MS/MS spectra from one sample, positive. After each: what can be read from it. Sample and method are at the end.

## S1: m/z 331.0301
81.0343; 100 "C5H5O+" / 82.0376; 2 / 84.0708; 2 / 121.0269; 4 "C5H6NaO2+" / 135.0175; 7 "C4H4N2NaO2+ (C5H9O6P lost)" / 200.9939; 11 / 225.1344; 2.
-> [M+Na]+ of C9H13N2O8P, probably Deoxyuridine-monophosphate, O=c1nc(O)ccn1C1CC(O)C(COP(=O)(O)O)O1. (p = 0.85). tR 88 s.
Possible structures for C9H13N2O8P [M+Na]+ (probability): Deoxyuridine-monophosphate, O=c1nc(O)ccn1C1CC(O)C(COP(=O)(O)O)O1 85% | O=c1ccn(C2CCC(C(O)OP(=O)(O)O)O2)c(=O)[nH]1 5% | not listed 10%

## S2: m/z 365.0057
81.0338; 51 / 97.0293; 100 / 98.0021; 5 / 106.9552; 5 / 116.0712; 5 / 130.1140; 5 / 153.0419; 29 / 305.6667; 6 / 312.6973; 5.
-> Fragments with one fitting formula: 116.0712 C5H10NO2+, 81.0338 C5H5O+. No confident formula. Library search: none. tR 100 s.

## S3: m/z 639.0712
81.0338; 25 "C5H5O+" / 121.0263; 8 "C5H6NaO2+" / 135.0168; 5 "C4H4N2NaO2+" / 161.0600; 6 / 200.9926; 100 "C5H7NaO5P+" / 201.9958; 2 / 219.0031; 42 "C5H9NaO6P+" / 331.0305; 53 / 332.0338; 2.
-> [2M+Na]+ of C9H13N2O8P, probably Deoxyuridine-monophosphate, O=c1nc(O)ccn1C1CC(O)C(COP(=O)(O)O)O1. Another ion of the same compound would help confirm this. (p = 0.80). tR 89 s.

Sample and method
Acquired on: Thermo Fusion
This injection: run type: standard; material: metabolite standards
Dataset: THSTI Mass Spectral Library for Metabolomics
